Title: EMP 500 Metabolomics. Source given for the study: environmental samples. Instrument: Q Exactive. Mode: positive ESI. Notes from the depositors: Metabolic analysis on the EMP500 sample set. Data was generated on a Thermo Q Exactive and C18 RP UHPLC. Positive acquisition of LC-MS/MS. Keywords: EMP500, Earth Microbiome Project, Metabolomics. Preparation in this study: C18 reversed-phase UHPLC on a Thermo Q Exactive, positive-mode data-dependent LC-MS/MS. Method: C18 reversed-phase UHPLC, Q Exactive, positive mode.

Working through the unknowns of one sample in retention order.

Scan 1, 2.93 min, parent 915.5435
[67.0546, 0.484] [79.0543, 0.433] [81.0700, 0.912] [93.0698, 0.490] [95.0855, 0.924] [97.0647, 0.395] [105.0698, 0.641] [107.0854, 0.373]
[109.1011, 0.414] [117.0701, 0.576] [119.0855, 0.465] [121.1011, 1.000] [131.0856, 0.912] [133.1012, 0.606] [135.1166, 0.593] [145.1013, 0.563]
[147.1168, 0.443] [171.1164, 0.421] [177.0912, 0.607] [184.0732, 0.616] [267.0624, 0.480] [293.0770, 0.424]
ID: Low-mass fragments fit 171.1164 C13H15+, 147.1168 C11H15+, 145.1013 C11H13+, 135.1166 C10H15+, 131.0856 C10H11+, 121.1011 C9H13+, 119.0855 C9H11+, 117.0701 C9H9+, 109.1011 C8H13+, 107.0854 C8H11+, 105.0698 C8H9+, 97.0647 C6H9O+, 95.0855 C7H11+, 93.0698 C7H9+, 81.0700 C6H9+, 79.0543 C6H7+, 67.0546 C5H7+. Formula: undetermined. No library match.

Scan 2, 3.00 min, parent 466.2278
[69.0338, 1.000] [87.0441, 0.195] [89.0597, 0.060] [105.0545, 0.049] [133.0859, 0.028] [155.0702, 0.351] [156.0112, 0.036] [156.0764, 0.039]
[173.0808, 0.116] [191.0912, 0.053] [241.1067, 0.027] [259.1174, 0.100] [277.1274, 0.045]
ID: [M+NH4]+ of C20H32O11; best candidate, uncertain: CC(O)CC(=O)OC(C)CC(=O)OC(C)CC(=O)OC(C)CC(=O)OC(C)CC(=O)O. Class: Carboxylic acids and derivatives. (p = 0.68).
Chance of each structure for C20H32O11 [M+NH4]+: CC(O)CC(=O)OC(C)CC(=O)OC(C)CC(=O)OC(C)CC(=O)OC(C)CC(=O)O: 68% | none of these: 32%
Peak formulas, by exact mass: m/z 277.1274 C12H21O7+ | m/z 259.1174 C12H19O6+ | m/z 191.0912 C8H15O5+ | m/z 173.0808 C8H13O4+ | m/z 155.0702 C8H11O3+ | m/z 105.0545 C4H9O3+ | m/z 89.0597 C4H9O2+ | m/z 87.0441 C4H7O2+ | m/z 69.0338 C4H5O+

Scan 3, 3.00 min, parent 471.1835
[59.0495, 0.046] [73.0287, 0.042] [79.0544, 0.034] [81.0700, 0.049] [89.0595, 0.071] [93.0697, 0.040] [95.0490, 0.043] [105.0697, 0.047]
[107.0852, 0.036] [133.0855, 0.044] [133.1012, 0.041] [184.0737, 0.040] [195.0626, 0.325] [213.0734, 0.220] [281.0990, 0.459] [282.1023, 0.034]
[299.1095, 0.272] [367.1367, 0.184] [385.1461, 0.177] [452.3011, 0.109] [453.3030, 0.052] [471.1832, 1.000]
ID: [M+Na]+ of C20H32O11, probably CC(O)CC(=O)OC(C)CC(=O)OC(C)CC(=O)OC(C)CC(=O)OC(C)CC(=O)O. Class: Carboxylic acids and derivatives. (p = 0.74).
Chance of each structure for C20H32O11 [M+Na]+: CC(O)CC(=O)OC(C)CC(=O)OC(C)CC(=O)OC(C)CC(=O)OC(C)CC(=O)O: 74% | none of these: 26%
Peak formulas, by exact mass: m/z 471.1832 precursor | m/z 385.1461 C16H26NaO9+ (loss of C4H6O2) | m/z 367.1367 C16H24NaO8+ | m/z 299.1095 C12H20NaO7+ | m/z 281.0990 C12H18NaO6+ | m/z 213.0734 C8H14NaO5+ | m/z 195.0626 C8H12NaO4+ | m/z 107.0852 C8H11+ | m/z 105.0697 C8H9+ | m/z 95.0490 C6H7O+ | m/z 93.0697 C7H9+ | m/z 89.0595 C4H9O2+ | m/z 81.0700 C6H9+ | m/z 79.0544 C6H7+ | m/z 73.0287 C3H5O2+ | m/z 59.0495 C3H7O+

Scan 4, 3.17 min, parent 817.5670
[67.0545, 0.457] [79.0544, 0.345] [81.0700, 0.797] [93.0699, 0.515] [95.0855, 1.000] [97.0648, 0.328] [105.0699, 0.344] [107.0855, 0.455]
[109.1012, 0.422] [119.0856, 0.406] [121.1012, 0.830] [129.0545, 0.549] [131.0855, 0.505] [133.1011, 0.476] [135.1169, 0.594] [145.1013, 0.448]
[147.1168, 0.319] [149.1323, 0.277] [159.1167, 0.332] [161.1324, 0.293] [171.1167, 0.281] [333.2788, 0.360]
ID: Low-mass fragments fit 171.1167 C13H15+, 161.1324 C12H17+, 159.1167 C12H15+, 149.1323 C11H17+, 147.1168 C11H15+, 145.1013 C11H13+, 135.1169 C10H15+, 131.0855 C10H11+, 129.0545 C6H9O3+, 121.1012 C9H13+, 119.0856 C9H11+, 109.1012 C8H13+, 107.0855 C8H11+, 105.0699 C8H9+, 97.0648 C6H9O+, 95.0855 C7H11+, 93.0699 C7H9+, 81.0700 C6H9+, 79.0544 C6H7+, 67.0545 C5H7+. Formula: undetermined. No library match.

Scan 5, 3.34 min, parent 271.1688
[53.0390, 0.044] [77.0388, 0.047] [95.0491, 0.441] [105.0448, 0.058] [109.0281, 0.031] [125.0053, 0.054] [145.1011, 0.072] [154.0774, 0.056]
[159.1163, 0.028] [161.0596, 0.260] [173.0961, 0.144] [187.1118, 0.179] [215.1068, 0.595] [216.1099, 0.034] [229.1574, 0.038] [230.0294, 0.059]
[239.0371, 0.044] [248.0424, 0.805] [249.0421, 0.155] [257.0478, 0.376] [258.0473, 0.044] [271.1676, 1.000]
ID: Composition C18H23O2+; not identified further. A better scan would help confirm this. (p = 0.95).
Peak formulas, by exact mass: m/z 271.1676 precursor | m/z 215.1068 C14H15O2+ (loss of C4H8) | m/z 187.1118 C13H15O+ (loss of C5H8O) | m/z 173.0961 C12H13O+ (loss of C6H10O) | m/z 161.0596 C10H9O2+ | m/z 145.1011 C11H13+ | m/z 95.0491 C6H7O+ | m/z 77.0388 C6H5+ | m/z 53.0390 C4H5+

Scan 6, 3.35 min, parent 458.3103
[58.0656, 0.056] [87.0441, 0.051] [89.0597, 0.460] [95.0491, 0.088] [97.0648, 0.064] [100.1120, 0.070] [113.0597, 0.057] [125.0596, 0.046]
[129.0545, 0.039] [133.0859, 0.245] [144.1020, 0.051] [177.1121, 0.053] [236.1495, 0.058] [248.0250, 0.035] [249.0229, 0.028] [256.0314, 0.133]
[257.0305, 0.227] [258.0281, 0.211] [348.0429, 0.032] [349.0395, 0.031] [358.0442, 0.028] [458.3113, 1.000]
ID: Low-mass fragments fit 144.1020 C7H14NO2+, 129.0545 C6H9O3+, 125.0596 C7H9O2+, 113.0597 C6H9O2+, 100.1120 C6H14N+, 97.0648 C6H9O+, 95.0491 C6H7O+, 89.0597 C4H9O2+, 87.0441 C4H7O2+, 58.0656 C3H8N+. Often a marker: 89.0597 (polyethylene glycol unit); isomers are possible. Formula: undetermined. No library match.

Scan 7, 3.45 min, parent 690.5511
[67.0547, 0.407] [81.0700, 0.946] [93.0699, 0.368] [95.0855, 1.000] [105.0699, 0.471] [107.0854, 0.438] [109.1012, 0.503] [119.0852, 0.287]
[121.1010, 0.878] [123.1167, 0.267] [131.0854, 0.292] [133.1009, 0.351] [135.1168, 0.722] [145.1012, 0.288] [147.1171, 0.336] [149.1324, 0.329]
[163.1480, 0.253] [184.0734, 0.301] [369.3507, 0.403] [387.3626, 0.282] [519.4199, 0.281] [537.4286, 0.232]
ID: Formula candidates: C38H76NO9+ (92% of fragment height). Assuming C38H76NO9+: peaks explained: 369.3507 C27H45+, 163.1480 C12H19+, 149.1324 C11H17+, 147.1171 C11H15+, 145.1012 C11H13+, 135.1168 C10H15+, 131.0854 C10H11+, 123.1167 C9H15+, 121.1010 C9H13+, 119.0852 C9H11+, 109.1012 C8H13+, 107.0854 C8H11+, 105.0699 C8H9+, 95.0855 C7H11+, 93.0699 C7H9+, 81.0700 C6H9+, 67.0547 C5H7+. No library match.

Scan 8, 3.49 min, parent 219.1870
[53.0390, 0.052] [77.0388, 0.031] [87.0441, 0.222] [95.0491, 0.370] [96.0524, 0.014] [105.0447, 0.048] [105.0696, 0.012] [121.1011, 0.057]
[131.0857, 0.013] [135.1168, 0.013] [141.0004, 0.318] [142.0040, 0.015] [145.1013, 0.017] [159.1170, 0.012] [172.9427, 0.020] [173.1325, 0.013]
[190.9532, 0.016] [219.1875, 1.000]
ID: Low-mass fragments fit 121.1011 C9H13+, 105.0447 C6H5N2+, 77.0388 C6H5+, 53.0390 C4H5+. Formula: undetermined. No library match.

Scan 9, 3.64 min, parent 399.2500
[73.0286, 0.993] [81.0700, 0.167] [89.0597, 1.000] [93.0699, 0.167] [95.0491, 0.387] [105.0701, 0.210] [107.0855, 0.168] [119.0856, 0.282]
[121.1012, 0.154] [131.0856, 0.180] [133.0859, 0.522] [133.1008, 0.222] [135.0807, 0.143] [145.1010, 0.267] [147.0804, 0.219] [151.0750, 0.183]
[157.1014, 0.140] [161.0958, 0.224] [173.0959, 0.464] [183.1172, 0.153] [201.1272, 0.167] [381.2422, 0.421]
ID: Best ion formula, uncertain: C23H36NaO4+. (p = 0.58).
Peak formulas, by exact mass: m/z 201.1272 C14H17O+ | m/z 183.1172 C14H15+ | m/z 173.0959 C12H13O+ | m/z 161.0958 C11H13O+ | m/z 157.1014 C12H13+ | m/z 151.0750 C9H11O2+ | m/z 147.0804 C10H11O+ | m/z 145.1010 C11H13+ | m/z 135.0807 C9H11O+ | m/z 131.0856 C10H11+ | m/z 121.1012 C9H13+ | m/z 119.0856 C9H11+ | m/z 107.0855 C8H11+ | m/z 105.0701 C8H9+ | m/z 95.0491 C6H7O+ | m/z 93.0699 C7H9+ | m/z 81.0700 C6H9+ | m/z 73.0286 C3H5O2+

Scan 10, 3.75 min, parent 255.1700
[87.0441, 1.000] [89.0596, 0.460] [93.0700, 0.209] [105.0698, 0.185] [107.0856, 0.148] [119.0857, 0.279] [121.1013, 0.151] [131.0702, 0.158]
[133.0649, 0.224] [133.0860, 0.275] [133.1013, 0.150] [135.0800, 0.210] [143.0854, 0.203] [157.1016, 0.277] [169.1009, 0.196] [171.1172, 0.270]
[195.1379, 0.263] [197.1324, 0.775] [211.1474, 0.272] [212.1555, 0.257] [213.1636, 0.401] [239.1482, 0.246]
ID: Low-mass fragments fit 135.0800 C9H11O+, 131.0702 C6H11O3+, 121.1013 C9H13+, 119.0857 C9H11+, 107.0856 C8H11+, 105.0698 C8H9+, 93.0700 C7H9+, 89.0596 C4H9O2+, 87.0441 C4H7O2+. Often a marker: 89.0596 (polyethylene glycol unit); isomers are possible. Formula: undetermined. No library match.

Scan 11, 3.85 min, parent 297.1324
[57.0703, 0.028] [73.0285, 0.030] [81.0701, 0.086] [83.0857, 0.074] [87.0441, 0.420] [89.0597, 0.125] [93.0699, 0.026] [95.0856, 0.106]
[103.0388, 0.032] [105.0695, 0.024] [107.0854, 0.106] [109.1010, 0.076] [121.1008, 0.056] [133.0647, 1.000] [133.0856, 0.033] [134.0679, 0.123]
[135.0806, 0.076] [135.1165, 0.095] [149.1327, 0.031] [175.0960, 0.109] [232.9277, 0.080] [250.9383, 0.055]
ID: Likely formula C15H20O6 ([M+H]+, ion C15H21O6+). A better scan would help confirm this. (p = 0.80).
Peak formulas, by exact mass: m/z 175.0960 C8H15O4+ | m/z 135.1165 C10H15+ | m/z 135.0806 C9H11O+ | m/z 133.0647 C9H9O+ | m/z 121.1008 C9H13+ | m/z 109.1010 C8H13+ | m/z 107.0854 C8H11+ | m/z 95.0856 C7H11+ | m/z 89.0597 C4H9O2+ | m/z 87.0441 C4H7O2+ | m/z 83.0857 C6H11+ | m/z 81.0701 C6H9+

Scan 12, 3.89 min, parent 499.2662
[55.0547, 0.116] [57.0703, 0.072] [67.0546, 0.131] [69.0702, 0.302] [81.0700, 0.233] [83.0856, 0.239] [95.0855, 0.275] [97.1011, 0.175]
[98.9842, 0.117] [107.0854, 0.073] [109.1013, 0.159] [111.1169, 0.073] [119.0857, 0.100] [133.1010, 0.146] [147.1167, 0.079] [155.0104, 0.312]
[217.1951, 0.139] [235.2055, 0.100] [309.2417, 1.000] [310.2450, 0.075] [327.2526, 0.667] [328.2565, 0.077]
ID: A weak lead: LPG 16:1;O, C22H43O10P, [M+H]+. (p = 0.50).
Peak formulas, by exact mass: m/z 327.2526 C19H35O4+ | m/z 309.2417 C19H33O3+ | m/z 235.2055 C16H27O+ | m/z 217.1951 C16H25+ | m/z 155.0104 C3H8O5P+ | m/z 147.1167 C11H15+ | m/z 119.0857 C9H11+ | m/z 111.1169 C8H15+ | m/z 109.1013 C8H13+ | m/z 107.0854 C8H11+ | m/z 98.9842 H4O4P+ | m/z 97.1011 C7H13+ | m/z 95.0855 C7H11+ | m/z 83.0856 C6H11+ | m/z 81.0700 C6H9+ | m/z 69.0702 C5H9+ | m/z 67.0546 C5H7+ | m/z 57.0703 C4H9+ | m/z 55.0547 C4H7+

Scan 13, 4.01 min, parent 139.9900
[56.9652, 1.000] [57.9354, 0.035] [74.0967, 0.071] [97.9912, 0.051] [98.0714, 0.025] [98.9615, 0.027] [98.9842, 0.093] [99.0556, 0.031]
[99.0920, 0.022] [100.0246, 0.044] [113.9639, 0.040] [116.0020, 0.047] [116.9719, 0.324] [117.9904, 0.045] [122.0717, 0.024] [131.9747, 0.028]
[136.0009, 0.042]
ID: Likely inorganic or metal-containing ion. A better scan would help confirm this. (p = 0.78)

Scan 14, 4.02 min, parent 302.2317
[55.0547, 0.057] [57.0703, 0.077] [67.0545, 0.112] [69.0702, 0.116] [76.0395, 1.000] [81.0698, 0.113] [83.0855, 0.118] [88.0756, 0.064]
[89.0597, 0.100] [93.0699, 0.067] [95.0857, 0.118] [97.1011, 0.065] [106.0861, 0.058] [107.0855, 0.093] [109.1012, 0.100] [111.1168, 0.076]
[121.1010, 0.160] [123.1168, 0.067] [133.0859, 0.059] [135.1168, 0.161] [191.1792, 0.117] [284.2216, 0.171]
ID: A weak lead: FA 14:0;O amide of glycine, C16H31NO4, [M+H]+. (p = 0.85).
Peak formulas, by exact mass: m/z 284.2216 C16H30NO3+ (loss of H2O) | m/z 191.1792 C14H23+ | m/z 135.1168 C10H15+ | m/z 123.1168 C9H15+ | m/z 121.1010 C9H13+ | m/z 111.1168 C8H15+ | m/z 109.1012 C8H13+ | m/z 107.0855 C8H11+ | m/z 106.0861 C4H12NO2+ | m/z 97.1011 C7H13+ | m/z 95.0857 C7H11+ | m/z 93.0699 C7H9+ | m/z 88.0756 C4H10NO+ | m/z 83.0855 C6H11+ | m/z 81.0698 C6H9+ | m/z 76.0395 C2H6NO2+ | m/z 69.0702 C5H9+ | m/z 67.0545 C5H7+ | m/z 57.0703 C4H9+ | m/z 55.0547 C4H7+

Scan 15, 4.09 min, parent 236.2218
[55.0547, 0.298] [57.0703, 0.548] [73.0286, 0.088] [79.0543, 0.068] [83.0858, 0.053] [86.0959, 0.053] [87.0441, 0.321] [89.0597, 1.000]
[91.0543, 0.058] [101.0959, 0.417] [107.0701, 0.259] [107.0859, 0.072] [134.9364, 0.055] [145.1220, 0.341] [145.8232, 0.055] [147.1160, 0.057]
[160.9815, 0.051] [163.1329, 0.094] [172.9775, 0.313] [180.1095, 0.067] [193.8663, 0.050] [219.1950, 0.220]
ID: [M+NH4]+ of C12H26O3, probably 1-[2-(2-butoxyethoxy)ethoxy]butane, CCCCOCCOCCOCCCC. Class: Organooxygen compounds. (p = 0.73).
Chance of each structure for C12H26O3 [M+NH4]+: 1-[2-(2-butoxyethoxy)ethoxy]butane, CCCCOCCOCCOCCCC: 73% | none of these: 27%
Peak formulas, by exact mass: m/z 219.1950 C12H27O3+ (loss of NH3) | m/z 163.1329 C8H19O3+ (piece *OCCOCCOCCCC) | m/z 107.0859 C8H11+ | m/z 107.0701 C4H11O3+ | m/z 101.0959 C6H13O+ (piece *CCOCCCC) | m/z 87.0441 C4H7O2+ | m/z 83.0858 C6H11+ | m/z 79.0543 C6H7+ | m/z 73.0286 C3H5O2+ | m/z 57.0703 C4H9+ (piece *CCCC) | m/z 55.0547 C4H7+

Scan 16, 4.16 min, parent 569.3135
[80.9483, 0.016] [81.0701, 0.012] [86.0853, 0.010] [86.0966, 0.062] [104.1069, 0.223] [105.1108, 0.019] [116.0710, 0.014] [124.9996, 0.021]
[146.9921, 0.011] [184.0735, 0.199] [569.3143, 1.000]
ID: Low-mass fragments fit 116.0710 C5H10NO2+, 104.1069 C5H14NO+, 86.0966 C5H12N+, 81.0701 C6H9+. Often a marker: 104.1069 (choline); isomers are possible. Formula candidates: C33H46ClN2O4+ (77% of fragment height). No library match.

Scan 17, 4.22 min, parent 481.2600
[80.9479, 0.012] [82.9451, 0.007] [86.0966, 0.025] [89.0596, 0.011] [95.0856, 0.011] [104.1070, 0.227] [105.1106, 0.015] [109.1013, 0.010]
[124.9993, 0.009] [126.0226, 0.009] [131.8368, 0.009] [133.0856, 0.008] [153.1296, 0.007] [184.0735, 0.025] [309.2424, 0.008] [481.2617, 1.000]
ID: Low-mass fragments fit 104.1070 C5H14NO+, 86.0966 C5H12N+. Often a marker: 104.1070 (choline); isomers are possible. Formula: undetermined. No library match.

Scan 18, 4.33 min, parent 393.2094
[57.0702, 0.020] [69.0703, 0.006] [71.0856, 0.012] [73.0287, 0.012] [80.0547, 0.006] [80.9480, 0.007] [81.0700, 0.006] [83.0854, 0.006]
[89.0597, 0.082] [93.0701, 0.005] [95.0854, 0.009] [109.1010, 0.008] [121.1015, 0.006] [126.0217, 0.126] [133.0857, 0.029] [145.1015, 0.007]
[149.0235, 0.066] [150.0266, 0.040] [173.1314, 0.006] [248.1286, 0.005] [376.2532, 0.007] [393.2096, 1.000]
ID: Composition C16H34NaO9+; not identified further. Class: Organooxygen compounds. This ion alone may not settle the call. (p = 0.91).
Peak formulas, by exact mass: m/z 393.2096 precursor | m/z 149.0235 C8H5O3+ | m/z 145.1015 C11H13+ | m/z 121.1015 C9H13+ | m/z 109.1010 C8H13+ | m/z 95.0854 C7H11+ | m/z 93.0701 C7H9+ | m/z 89.0597 C4H9O2+ | m/z 83.0854 C6H11+ | m/z 81.0700 C6H9+ | m/z 73.0287 C3H5O2+ | m/z 71.0856 C5H11+ | m/z 69.0703 C5H9+ | m/z 57.0702 C4H9+

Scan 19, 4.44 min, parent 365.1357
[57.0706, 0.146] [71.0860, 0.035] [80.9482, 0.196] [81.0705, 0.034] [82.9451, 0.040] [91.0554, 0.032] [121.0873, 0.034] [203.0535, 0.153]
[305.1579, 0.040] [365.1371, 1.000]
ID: Best ion formula, uncertain: C20H22NaO5+. A better scan would help confirm this.

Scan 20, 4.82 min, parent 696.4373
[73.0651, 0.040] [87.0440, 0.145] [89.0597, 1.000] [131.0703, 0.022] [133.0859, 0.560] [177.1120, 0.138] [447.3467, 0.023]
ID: [M+NH4]+ of C30H62O16, probably HO-PEG15-OH, OCCOCCOCCOCCOCCOCCOCCOCCOCCOCCOCCOCCOCCOCCOCCO. Class: Organooxygen compounds. (p = 0.89).
Chance of each structure for C30H62O16 [M+NH4]+: HO-PEG15-OH, OCCOCCOCCOCCOCCOCCOCCOCCOCCOCCOCCOCCOCCOCCOCCO: 89% | none of these: 11%
Peak formulas, by exact mass: m/z 177.1120 C8H17O4+ (piece *CCOCCOCCOCCO) | m/z 89.0597 C4H9O2+ (piece *CCOCCO) | m/z 87.0440 C4H7O2+

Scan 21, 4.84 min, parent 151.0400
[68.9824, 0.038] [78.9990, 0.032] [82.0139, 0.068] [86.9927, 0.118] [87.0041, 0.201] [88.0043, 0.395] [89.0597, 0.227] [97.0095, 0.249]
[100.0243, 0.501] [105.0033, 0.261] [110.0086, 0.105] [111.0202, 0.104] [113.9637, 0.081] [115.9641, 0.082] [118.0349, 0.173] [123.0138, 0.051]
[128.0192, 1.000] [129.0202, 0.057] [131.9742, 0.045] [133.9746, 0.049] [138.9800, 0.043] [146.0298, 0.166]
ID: Mass differences fit 3 H2O to 97.0095. Low-mass fragments fit 89.0597 C4H9O2+. Often a marker: 89.0597 (polyethylene glycol unit); isomers are possible. Formula: undetermined. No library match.

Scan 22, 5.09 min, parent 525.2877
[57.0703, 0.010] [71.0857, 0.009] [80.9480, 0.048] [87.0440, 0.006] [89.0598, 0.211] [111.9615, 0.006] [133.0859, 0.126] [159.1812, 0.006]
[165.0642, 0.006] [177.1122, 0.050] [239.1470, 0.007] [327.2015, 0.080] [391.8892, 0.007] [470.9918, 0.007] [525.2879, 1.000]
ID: [M+Na]+ of C22H46O12; a weak lead is undecaethylene glycol, OCCOCCOCCOCCOCCOCCOCCOCCOCCOCCOCCO or something close to it. (p = 0.61).
Chance of each structure for C22H46O12 [M+Na]+: undecaethylene glycol, OCCOCCOCCOCCOCCOCCOCCOCCOCCOCCOCCO: 46% | none of these: 54%
Peak formulas, by exact mass: m/z 525.2879 precursor | m/z 327.2015 C14H31O8+ | m/z 177.1122 C8H17O4+ | m/z 89.0598 C4H9O2+ | m/z 71.0857 C5H11+ | m/z 57.0703 C4H9+
